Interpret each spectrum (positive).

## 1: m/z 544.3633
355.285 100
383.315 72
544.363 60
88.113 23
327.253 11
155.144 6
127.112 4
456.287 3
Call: Ranked ion formulas (unconfirmed): C32H50NO6+ 0.59. Assuming C32H50NO6+: fragment formulas: 383.315 C23H43O4+, 355.285 C21H39O4+, 327.253 C19H35O4+, 155.144 C10H19O+, 88.113 C5H14N+. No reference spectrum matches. tR 1.1 min.

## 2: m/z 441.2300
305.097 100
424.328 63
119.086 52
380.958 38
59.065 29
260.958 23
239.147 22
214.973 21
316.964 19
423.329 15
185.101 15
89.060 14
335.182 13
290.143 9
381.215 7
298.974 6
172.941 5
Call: Small ions: 119.086 C9H11+, 89.060 C4H9O2+. No formula scored well. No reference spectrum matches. tR 1.1 min.

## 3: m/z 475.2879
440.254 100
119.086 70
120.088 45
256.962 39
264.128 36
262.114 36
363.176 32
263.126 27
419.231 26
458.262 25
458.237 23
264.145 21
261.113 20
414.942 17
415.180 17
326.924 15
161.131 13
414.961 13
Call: Precursor loses NH3 to 458.262. Small ions: 119.086 C9H11+. No formula scored well. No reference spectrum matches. tR 1.1 min.

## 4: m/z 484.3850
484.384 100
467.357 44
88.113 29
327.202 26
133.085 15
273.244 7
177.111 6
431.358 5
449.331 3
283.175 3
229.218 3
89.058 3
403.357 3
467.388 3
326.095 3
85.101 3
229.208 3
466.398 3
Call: Small ions: 88.113 C5H14N+, 85.101 C6H13+. No formula scored well. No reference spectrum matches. tR 1.1 min.

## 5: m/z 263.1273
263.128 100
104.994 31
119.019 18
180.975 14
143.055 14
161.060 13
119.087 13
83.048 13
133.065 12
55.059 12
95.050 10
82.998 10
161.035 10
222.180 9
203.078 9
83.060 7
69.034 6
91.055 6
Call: Likely formula C15H18O4 ([M+H]+, ion C15H19O4+). tR 1.1 min.

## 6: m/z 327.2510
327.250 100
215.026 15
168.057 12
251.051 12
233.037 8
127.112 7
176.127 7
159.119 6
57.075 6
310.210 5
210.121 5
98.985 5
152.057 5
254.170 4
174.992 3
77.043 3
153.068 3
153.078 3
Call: No formula scored well. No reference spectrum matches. tR 1.1 min.

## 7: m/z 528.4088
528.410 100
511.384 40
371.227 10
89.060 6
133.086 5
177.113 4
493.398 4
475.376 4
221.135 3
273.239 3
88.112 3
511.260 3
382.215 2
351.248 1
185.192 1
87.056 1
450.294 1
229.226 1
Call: [M+NH4]+ of C26H54O9; a weak lead is CCCCCCCCCCOCCOCCOCCOCCOCCOCCOCCOCCO or something close to it. Class: Organooxygen compounds. Estimated probability 0.54. tR 1.2 min.
Candidates for C26H54O9 [M+NH4]+, with the chance of each: 0.54 CCCCCCCCCCOCCOCCOCCOCCOCCOCCOCCOCCO | 0.04 CC(C)CCCCCCCOCCOCCOCCOCCOCCOCCOCCOCCO | 0.04 CCCCCC(CCC)COCCOCCOCCOCCOCCOCCOCCOCCO | 0.38 none of these
Peaks: 528.410 = precursor | 511.384 = C26H55O9+ | 371.227 = C16H35O9+ | 177.113 = C8H17O4+ | 133.086 = C6H13O3+ | 89.060 = C4H9O2+

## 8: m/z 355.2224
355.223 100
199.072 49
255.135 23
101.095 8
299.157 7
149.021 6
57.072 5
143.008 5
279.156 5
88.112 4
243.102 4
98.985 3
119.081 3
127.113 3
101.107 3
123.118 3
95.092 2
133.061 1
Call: Small ions: 127.113 C8H15O+, 123.118 C9H15+, 119.081 C4H11N2O2+, 101.107 C5H13N2+, 88.112 C5H14N+. No formula scored well. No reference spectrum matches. tR 1.2 min.

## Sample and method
Organism: Homo sapiens
Study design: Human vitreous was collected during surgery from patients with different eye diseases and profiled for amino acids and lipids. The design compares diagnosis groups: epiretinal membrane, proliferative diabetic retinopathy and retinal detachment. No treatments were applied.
Clinical group: epiretinal membrane
Material: vitreous body
Method: positive mode
Data set: Metabolomics Workbench ST000699 - GNPS - Human vitreous amino acid & lipid analysis
Tags: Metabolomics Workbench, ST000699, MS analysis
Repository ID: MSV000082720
